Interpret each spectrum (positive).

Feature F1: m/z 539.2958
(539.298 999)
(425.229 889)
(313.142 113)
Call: Likely formula C30H44O7 ([M+Na]+, ion C30H44NaO7+). RT 397 s.
Peaks:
- 539.298 = C30H44NaO7+ (precursor)
- 425.229 = C24H34NaO5+

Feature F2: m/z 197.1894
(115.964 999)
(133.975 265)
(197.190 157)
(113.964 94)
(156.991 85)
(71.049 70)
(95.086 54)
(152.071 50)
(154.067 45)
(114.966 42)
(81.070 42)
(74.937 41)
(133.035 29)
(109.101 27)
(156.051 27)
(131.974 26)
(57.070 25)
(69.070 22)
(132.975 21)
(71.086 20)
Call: Likely formula C13H24O ([M+H]+, ion C13H25O+). Some main peaks are unassigned, so the spectrum may be mixed. RT 415 s.

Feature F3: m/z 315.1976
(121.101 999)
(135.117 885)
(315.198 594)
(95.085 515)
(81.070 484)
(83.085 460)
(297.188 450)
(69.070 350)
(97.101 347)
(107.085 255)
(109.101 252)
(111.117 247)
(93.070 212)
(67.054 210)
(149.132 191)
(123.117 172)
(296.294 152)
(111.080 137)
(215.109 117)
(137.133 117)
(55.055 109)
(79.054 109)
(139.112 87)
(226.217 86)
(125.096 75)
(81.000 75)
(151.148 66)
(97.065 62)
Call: Tentative composition C17H31O3S+. RT 385 s.
Peaks:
- 315.198 = C17H31O3S+ (precursor)
- 297.188 = C17H29O2S+ loss of H2O
- 215.109 = C11H19O2S+
- 151.148 = C11H19+
- 149.132 = C11H17+
- 139.112 = C9H15O+
- 137.133 = C10H17+
- 135.117 = C10H15+
- 125.096 = C8H13O+
- 123.117 = C9H15+
- 121.101 = C9H13+
- 111.117 = C8H15+
- 111.080 = C7H11O+
- 109.101 = C8H13+
- 107.085 = C8H11+
- 97.101 = C7H13+
- 97.065 = C6H9O+
- 95.085 = C7H11+
- 93.070 = C7H9+
- 83.085 = C6H11+
- 81.070 = C6H9+
- 81.000 = CH5O2S+
- 79.054 = C6H7+
- 69.070 = C5H9+
- 67.054 = C5H7+
- 55.055 = C4H7+
Candidates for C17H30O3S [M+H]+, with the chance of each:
- 16% 12-pentylsulfinyldodeca-9,11-dienoic acid, CCCCCS(=O)C=CC=CCCCCCCCC(=O)O
- 84% other

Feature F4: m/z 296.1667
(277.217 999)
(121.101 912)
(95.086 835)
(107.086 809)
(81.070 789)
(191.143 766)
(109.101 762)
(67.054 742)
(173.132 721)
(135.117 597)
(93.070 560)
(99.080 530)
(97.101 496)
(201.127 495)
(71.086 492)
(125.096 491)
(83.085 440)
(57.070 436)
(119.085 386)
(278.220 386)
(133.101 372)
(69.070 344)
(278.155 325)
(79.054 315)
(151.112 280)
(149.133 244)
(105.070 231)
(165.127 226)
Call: Low-mass fragments fit 173.132 C13H17+, 165.127 C11H17O+, 151.112 C10H15O+, 149.133 C11H17+, 135.117 C10H15+, 133.101 C10H13+, 125.096 C8H13O+, 121.101 C9H13+, 119.085 C9H11+, 109.101 C8H13+, 107.086 C8H11+, 105.070 C8H9+, 99.080 C6H11O+, 97.101 C7H13+, 95.086 C7H11+, 93.070 C7H9+, 83.085 C6H11+, 81.070 C6H9+, 79.054 C6H7+, 71.086 C5H11+, 69.070 C5H9+, 67.054 C5H7+, 57.070 C4H9+. No formula scored well. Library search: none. RT 323 s.

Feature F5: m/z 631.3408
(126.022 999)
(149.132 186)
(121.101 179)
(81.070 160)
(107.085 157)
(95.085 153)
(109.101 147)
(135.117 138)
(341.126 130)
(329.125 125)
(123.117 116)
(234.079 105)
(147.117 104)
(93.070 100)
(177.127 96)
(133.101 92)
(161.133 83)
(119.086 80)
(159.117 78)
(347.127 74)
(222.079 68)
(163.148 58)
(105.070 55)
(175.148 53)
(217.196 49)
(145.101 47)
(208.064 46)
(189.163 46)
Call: Low-mass fragments fit 163.148 C12H19+, 161.133 C12H17+, 159.117 C12H15+, 149.132 C11H17+, 147.117 C11H15+, 135.117 C10H15+, 133.101 C10H13+, 123.117 C9H15+, 121.101 C9H13+, 119.086 C9H11+, 109.101 C8H13+, 107.085 C8H11+, 105.070 C8H9+, 95.085 C7H11+, 93.070 C7H9+, 81.070 C6H9+. No formula scored well. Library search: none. RT 352 s.

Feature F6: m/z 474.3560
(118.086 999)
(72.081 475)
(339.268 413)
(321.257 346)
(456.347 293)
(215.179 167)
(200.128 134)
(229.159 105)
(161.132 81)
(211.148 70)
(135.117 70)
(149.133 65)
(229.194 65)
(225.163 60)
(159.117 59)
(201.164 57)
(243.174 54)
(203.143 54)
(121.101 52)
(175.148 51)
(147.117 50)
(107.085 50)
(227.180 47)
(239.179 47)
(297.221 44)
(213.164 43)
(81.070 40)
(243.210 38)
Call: [M+H-H2O]+ of C29H49NO5; probably Val-UDCA, CC(C)C(NC(=O)CCC(C)C1CCC2C3C(O)CC4CC(O)CCC4(C)C3CCC12C)C(=O)O or a near isomer. Class: Steroids and steroid derivatives. RT 393 s.
Peaks:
- 456.347 = C29H46NO3+ loss of H2O
- 339.268 = C24H35O+
- 297.221 = C21H29O+
- 243.174 = C17H23O+
- 239.179 = C18H23+
- 229.194 = C17H25+
- 229.159 = C16H21O+
- 227.180 = C17H23+
- 225.163 = C17H21+
- 215.179 = C16H23+
- 213.164 = C16H21+
- 211.148 = C16H19+
- 203.143 = C14H19O+
- 201.164 = C15H21+
- 200.128 = C10H18NO3+
- 175.148 = C13H19+
- 161.132 = C12H17+
- 159.117 = C12H15+
- 149.133 = C11H17+
- 147.117 = C11H15+
- 135.117 = C10H15+
- 121.101 = C9H13+
- 118.086 = C5H12NO2+
- 107.085 = C8H11+
- 72.081 = C4H10N+

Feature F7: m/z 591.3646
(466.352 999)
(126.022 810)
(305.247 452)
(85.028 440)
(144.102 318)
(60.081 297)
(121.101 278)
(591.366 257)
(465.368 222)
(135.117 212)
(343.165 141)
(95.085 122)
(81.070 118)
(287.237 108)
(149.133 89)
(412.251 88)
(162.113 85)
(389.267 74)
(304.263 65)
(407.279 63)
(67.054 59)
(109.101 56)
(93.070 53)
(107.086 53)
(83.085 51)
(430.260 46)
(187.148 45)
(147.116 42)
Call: Low-mass fragments fit 162.113 C7H16NO3+, 149.133 C11H17+, 144.102 C7H14NO2+, 135.117 C10H15+, 121.101 C9H13+, 109.101 C8H13+, 107.086 C8H11+, 95.085 C7H11+, 93.070 C7H9+, 85.028 C4H5O2+, 83.085 C6H11+, 81.070 C6H9+, 67.054 C5H7+, 60.081 C3H10N+. Often a marker: 85.028 (the acylcarnitine marker); isomers are possible. No formula scored well. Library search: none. RT 326 s.

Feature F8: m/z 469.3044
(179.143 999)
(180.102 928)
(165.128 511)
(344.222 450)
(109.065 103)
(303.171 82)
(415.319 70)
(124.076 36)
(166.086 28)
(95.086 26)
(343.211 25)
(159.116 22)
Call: Tentative composition C28H41N2O4+. RT 418 s.
Peaks:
- 344.222 = C21H30NO3+
- 303.171 = C17H23N2O3+
- 180.102 = C10H14NO2+
- 179.143 = C12H19O+
- 165.128 = C11H17O+
- 109.065 = C7H9O+

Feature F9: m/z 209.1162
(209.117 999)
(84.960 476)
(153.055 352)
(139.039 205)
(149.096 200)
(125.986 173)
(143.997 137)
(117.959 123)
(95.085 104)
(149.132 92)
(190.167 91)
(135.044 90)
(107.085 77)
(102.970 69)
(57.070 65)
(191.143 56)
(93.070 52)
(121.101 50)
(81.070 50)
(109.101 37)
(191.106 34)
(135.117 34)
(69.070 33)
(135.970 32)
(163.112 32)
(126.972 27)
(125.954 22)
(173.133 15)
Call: The ion is C12H17O3+. RT 353 s.
Peaks:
- 209.117 = C12H17O3+ (precursor)
- 191.106 = C12H15O2+ loss of H2O
- 163.112 = C11H15O+ loss of CH2O2
- 153.055 = C8H9O3+ loss of C4H8
- 149.096 = C10H13O+ loss of C2H4O2
- 139.039 = C7H7O3+ loss of C5H10
- 135.117 = C10H15+ loss of C2H2O3
- 135.044 = C8H7O2+ loss of C4H10O
- 121.101 = C9H13+ loss of C3H4O3
- 109.101 = C8H13+
- 107.085 = C8H11+
- 95.085 = C7H11+
- 93.070 = C7H9+
- 81.070 = C6H9+
- 69.070 = C5H9+
- 57.070 = C4H9+

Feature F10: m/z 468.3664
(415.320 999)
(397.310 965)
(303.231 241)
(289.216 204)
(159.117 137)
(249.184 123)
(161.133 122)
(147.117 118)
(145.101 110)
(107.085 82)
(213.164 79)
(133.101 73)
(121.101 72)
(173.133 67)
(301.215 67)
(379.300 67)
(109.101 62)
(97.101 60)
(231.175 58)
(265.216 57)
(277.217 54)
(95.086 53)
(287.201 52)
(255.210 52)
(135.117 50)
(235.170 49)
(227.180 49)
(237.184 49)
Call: Tentative composition C27H50NO5+. The call may need more than this one scan. RT 358 s.
Peaks:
- 415.320 = C27H43O3+ loss of 2 H2O + NH3
- 397.310 = C27H41O2+ loss of H9NO3
- 379.300 = C27H39O+ loss of H11NO4
- 277.217 = C18H29O2+
- 265.216 = C17H29O2+
- 255.210 = C19H27+
- 237.184 = C15H25O2+
- 235.170 = C15H23O2+
- 231.175 = C16H23O+
- 227.180 = C17H23+
- 213.164 = C16H21+
- 173.133 = C13H17+
- 161.133 = C12H17+
- 159.117 = C12H15+
- 147.117 = C11H15+
- 145.101 = C11H13+
- 135.117 = C10H15+
- 133.101 = C10H13+
- 121.101 = C9H13+
- 109.101 = C8H13+
- 107.085 = C8H11+
- 97.101 = C7H13+
- 95.086 = C7H11+

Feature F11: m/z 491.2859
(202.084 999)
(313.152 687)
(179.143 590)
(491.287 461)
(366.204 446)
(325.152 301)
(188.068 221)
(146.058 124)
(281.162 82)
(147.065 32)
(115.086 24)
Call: Tentative composition C28H40N2NaO4+. Another ion of the same compound would help confirm this. RT 418 s.
Peaks:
- 491.287 = C28H40N2NaO4+ (precursor)
- 366.204 = C21H29NNaO3+
- 325.152 = C17H22N2NaO3+
- 313.152 = C16H22N2NaO3+
- 281.162 = C16H22N2NaO+
- 202.084 = C10H13NNaO2+
- 188.068 = C9H11NNaO2+
- 179.143 = C12H19O+
- 146.058 = C7H9NNaO+

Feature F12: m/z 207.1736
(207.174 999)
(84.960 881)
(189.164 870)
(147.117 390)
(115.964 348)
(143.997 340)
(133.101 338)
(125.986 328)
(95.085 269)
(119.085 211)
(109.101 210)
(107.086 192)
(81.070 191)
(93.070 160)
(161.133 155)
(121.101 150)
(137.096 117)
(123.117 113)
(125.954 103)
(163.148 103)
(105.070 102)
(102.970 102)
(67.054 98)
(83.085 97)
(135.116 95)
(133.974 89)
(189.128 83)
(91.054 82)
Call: The ion is C14H23O+. RT 335 s.
Peaks:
- 207.174 = C14H23O+ (precursor)
- 189.164 = C14H21+ loss of H2O
- 163.148 = C12H19+ loss of C2H4O
- 161.133 = C12H17+ loss of C2H6O
- 147.117 = C11H15+ loss of C3H8O
- 137.096 = C9H13O+ loss of C5H10
- 135.116 = C10H15+ loss of C4H8O
- 133.101 = C10H13+ loss of C4H10O
- 123.117 = C9H15+ loss of C5H8O
- 121.101 = C9H13+ loss of C5H10O
- 119.085 = C9H11+ loss of C5H12O
- 109.101 = C8H13+ loss of C6H10O
- 107.086 = C8H11+
- 105.070 = C8H9+
- 95.085 = C7H11+
- 93.070 = C7H9+
- 91.054 = C7H7+
- 83.085 = C6H11+
- 81.070 = C6H9+
- 67.054 = C5H7+

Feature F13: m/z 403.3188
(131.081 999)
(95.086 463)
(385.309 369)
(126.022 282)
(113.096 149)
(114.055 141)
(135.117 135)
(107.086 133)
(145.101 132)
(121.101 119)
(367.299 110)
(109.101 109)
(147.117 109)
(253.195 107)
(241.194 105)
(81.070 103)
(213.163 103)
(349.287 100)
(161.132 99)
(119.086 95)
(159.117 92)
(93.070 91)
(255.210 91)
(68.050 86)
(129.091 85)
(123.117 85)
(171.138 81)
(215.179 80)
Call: The ion is C26H43O3+. RT 339 s.
Peaks:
- 385.309 = C26H41O2+ loss of H2O
- 367.299 = C26H39O+ loss of 2 H2O
- 255.210 = C19H27+
- 215.179 = C16H23+
- 213.163 = C16H21+
- 171.138 = C10H19O2+
- 161.132 = C12H17+
- 159.117 = C12H15+
- 147.117 = C11H15+
- 145.101 = C11H13+
- 135.117 = C10H15+
- 129.091 = C7H13O2+
- 123.117 = C9H15+
- 121.101 = C9H13+
- 119.086 = C9H11+
- 113.096 = C7H13O+
- 109.101 = C8H13+
- 107.086 = C8H11+
- 95.086 = C7H11+
- 93.070 = C7H9+
- 81.070 = C6H9+

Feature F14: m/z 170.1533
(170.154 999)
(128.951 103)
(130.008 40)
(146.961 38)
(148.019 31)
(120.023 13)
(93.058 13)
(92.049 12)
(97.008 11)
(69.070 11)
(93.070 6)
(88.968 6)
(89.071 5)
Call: The ion is C10H20NO+. Possibly formed in the source. RT 326 s.

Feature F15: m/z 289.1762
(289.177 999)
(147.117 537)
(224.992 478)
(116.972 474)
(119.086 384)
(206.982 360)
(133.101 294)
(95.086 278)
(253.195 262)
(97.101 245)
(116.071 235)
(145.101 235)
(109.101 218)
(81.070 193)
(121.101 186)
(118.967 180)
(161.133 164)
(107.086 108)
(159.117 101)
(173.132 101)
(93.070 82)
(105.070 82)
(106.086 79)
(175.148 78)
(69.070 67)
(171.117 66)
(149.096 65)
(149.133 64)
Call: Low-mass fragments fit 149.133 C11H17+, 149.096 C10H13O+, 147.117 C11H15+, 133.101 C10H13+, 121.101 C9H13+, 119.086 C9H11+, 116.071 C5H10NO2+, 109.101 C8H13+, 107.086 C8H11+, 106.086 C4H12NO2+, 105.070 C8H9+, 97.101 C7H13+, 95.086 C7H11+, 93.070 C7H9+, 81.070 C6H9+, 69.070 C5H9+. No formula scored well. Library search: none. RT 408 s.

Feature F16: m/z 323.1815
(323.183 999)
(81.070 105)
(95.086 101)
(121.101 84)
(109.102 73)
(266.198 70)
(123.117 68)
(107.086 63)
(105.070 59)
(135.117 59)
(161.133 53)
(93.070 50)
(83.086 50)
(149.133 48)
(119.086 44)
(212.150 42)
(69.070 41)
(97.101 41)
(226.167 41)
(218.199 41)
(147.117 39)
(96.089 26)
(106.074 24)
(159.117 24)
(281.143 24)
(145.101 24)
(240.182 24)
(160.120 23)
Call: Tentative composition C16H28NaO5+. Another ion of the same compound would help confirm this. RT 361 s.
Peaks:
- 323.183 = C16H28NaO5+ (precursor)
- 161.133 = C12H17+
- 159.117 = C12H15+
- 149.133 = C11H17+
- 147.117 = C11H15+
- 145.101 = C11H13+
- 135.117 = C10H15+
- 123.117 = C9H15+
- 121.101 = C9H13+
- 119.086 = C9H11+
- 109.102 = C8H13+
- 107.086 = C8H11+
- 105.070 = C8H9+
- 97.101 = C7H13+
- 95.086 = C7H11+
- 93.070 = C7H9+
- 83.086 = C6H11+
- 81.070 = C6H9+
- 69.070 = C5H9+

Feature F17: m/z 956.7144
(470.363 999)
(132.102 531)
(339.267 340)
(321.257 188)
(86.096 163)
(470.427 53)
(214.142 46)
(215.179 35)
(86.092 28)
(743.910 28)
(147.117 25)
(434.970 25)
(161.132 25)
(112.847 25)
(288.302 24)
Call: Low-mass fragments fit 132.102 C6H14NO2+, 86.096 C5H12N+. Often a marker: 86.096 (leucine or isoleucine immonium); isomers are possible. No formula scored well. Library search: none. RT 410 s.

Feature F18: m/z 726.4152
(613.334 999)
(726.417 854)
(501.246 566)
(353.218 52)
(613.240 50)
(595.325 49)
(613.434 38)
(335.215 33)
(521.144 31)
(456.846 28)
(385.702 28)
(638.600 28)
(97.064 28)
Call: Tentative composition C39H61NNaO10+. RT 342 s.
Peaks:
- 726.417 = C39H61NNaO10+ (precursor)
- 613.334 = C33H50NaO9+
- 595.325 = C33H48NaO8+
- 353.218 = C16H33O8+
Candidates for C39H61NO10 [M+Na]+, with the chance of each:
- 39% CCC1CCCC(OC2CCC(N)C(C)O2)C(C)C(=O)C2=CC3C(C=CC4CC(OC5OC(C)C(OC)C(OC)C5OC)CC43)C2CC(=O)O1
- 61% other

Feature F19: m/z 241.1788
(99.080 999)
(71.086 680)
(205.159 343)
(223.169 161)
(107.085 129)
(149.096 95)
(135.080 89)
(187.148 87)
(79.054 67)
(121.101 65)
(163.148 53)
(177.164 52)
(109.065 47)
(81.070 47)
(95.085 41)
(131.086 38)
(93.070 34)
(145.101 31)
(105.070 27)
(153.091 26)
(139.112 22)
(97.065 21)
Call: Tentatively the lipid FA 14:2;O (C14H24O3, [M+H]+). RT 373 s.
Peaks:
- 223.169 = C14H23O2+ loss of H2O
- 205.159 = C14H21O+ loss of 2 H2O
- 187.148 = C14H19+ loss of 3 H2O
- 177.164 = C13H21+ loss of CH2O2 + H2O
- 163.148 = C12H19+ loss of C2H6O3
- 121.101 = C9H13+
- 109.065 = C7H9O+
- 107.085 = C8H11+
- 99.080 = C6H11O+
- 95.085 = C7H11+
- 81.070 = C6H9+
- 79.054 = C6H7+
- 71.086 = C5H11+

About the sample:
Sample origin: Panthera tigris
MS platform: Q Exactive
Sample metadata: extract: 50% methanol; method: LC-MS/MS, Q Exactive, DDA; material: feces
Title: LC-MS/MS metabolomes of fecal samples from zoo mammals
Tags: Feces
